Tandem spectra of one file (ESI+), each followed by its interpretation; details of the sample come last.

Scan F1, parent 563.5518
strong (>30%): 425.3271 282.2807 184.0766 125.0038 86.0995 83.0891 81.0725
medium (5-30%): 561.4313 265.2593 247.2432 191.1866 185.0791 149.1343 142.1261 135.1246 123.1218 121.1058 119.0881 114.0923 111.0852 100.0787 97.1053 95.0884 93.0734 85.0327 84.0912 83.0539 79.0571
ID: Possibly a dimer of the ion at 282.2807. It comes off at 3.9 min.

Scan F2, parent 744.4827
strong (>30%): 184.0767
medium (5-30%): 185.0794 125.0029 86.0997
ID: Probably PS 33:3, C39H70NO10P, as [M+H]+. Estimated probability 0.90. It comes off at 3.9 min.

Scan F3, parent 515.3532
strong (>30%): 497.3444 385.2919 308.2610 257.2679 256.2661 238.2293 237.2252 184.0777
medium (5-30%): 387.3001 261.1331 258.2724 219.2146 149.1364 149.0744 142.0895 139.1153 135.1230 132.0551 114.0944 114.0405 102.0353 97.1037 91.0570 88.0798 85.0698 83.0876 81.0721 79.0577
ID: Precursor loses H2O to 497.3444. It comes off at 3.7 min.

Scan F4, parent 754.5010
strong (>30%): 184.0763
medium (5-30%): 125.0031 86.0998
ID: Candidate ion formulas, none certain: C41H73NO9P+ (75% of fragment height). It comes off at 4.1 min.

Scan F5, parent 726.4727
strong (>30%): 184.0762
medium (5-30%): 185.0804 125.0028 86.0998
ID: Ion formula probably C39H69NO9P+. This ion alone may not settle the call. Estimated probability 0.79. It comes off at 3.9 min.

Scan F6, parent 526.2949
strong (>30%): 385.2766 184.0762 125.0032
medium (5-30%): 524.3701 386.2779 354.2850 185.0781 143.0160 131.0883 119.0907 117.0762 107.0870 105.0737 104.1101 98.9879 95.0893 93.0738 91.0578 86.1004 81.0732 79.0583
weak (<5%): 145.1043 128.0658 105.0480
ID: Precursor loses C2H8NO4P to 385.2766. Composition C27H45NO7P+; not identified further. A better scan would help confirm this. Estimated probability 0.95. It comes off at 3.8 min.

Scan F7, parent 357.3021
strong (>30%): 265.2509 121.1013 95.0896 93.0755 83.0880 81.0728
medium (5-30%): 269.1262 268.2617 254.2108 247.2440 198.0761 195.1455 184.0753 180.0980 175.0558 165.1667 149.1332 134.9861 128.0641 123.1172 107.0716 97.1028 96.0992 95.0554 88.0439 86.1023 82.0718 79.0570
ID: Ion formula probably C21H41O4+. Much of the strong signal is not assigned to this ion. It comes off at 3.9 min.

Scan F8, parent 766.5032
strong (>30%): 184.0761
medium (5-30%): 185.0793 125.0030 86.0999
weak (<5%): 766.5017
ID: A weak lead: PC 34:6;O, C42H72NO9P, [M+H]+. Estimated probability 0.67. It comes off at 4.0 min.

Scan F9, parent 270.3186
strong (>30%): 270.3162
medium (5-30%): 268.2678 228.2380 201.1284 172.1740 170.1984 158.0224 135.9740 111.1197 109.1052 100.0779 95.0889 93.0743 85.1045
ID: Ion formula probably C18H40N+. A better scan would help confirm this. It comes off at 3.8 min.

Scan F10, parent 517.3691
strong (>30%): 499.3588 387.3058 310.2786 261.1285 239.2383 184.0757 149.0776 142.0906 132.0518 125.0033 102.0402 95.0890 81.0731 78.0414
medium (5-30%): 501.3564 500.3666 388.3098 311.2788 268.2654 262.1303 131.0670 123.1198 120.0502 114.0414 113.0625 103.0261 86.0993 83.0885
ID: Precursor loses H2O to 499.3588. It comes off at 3.8 min.

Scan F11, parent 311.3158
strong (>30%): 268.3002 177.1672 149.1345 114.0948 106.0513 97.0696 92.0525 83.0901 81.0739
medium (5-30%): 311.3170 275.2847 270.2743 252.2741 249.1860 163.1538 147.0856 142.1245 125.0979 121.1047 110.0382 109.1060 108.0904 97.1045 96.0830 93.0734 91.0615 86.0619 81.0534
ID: No confident match or formula. It comes off at 4.3 min.

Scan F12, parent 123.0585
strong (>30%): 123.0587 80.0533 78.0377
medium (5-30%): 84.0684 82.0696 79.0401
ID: Precursor loses HNCO to 80.0533, CH3NO to 78.0377. It comes off at 4.1 min.

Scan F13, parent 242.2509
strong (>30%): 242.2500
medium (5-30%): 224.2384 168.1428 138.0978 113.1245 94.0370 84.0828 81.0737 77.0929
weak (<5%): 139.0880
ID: Precursor loses H2O to 224.2384. Ion formula probably C15H32NO+. A better scan would help confirm this. It comes off at 4.1 min.

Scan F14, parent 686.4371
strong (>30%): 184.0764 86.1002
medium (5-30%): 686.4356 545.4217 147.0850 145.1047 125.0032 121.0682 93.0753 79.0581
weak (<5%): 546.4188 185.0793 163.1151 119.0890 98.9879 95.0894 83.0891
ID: Precursor loses C2H8NO4P to 545.4217. Ion formula probably C36H65NO9P+. A better scan would help confirm this. Estimated probability 0.79. It comes off at 4.0 min.

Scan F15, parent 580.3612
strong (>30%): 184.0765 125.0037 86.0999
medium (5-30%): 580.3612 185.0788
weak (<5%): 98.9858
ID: Ion C28H55NO9P+, likely [M+H]+ of C28H54NO9P; structure open. Class: Glycerophospholipids. A better scan would help confirm this. Estimated probability 0.79. It comes off at 3.8 min.

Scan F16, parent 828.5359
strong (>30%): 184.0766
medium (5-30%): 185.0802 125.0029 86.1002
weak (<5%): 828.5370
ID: Ion formula probably C44H79NO11P+. Estimated probability 0.87. It comes off at 3.9 min.

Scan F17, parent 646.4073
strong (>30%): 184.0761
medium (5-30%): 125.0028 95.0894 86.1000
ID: Ion formula probably C33H61NO9P+. Estimated probability 0.66. It comes off at 3.9 min.

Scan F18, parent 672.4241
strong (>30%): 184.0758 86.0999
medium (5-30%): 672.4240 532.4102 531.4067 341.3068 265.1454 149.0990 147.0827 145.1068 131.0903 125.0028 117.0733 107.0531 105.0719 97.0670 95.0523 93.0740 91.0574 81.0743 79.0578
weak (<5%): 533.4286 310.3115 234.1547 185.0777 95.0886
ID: Precursor loses C2H8NO4P to 531.4067. Ion formula probably C35H63NO9P+. Estimated probability 0.76. It comes off at 3.9 min.

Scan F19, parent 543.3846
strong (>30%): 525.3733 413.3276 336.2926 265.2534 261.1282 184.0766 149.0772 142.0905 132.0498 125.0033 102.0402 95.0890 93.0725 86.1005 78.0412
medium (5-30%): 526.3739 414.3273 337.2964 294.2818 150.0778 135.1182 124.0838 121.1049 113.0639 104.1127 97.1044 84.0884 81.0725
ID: Precursor loses H2O to 525.3733. It comes off at 3.9 min.

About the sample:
Organism: Mus musculus
MS platform: maXis
Material: heart tissue
Health: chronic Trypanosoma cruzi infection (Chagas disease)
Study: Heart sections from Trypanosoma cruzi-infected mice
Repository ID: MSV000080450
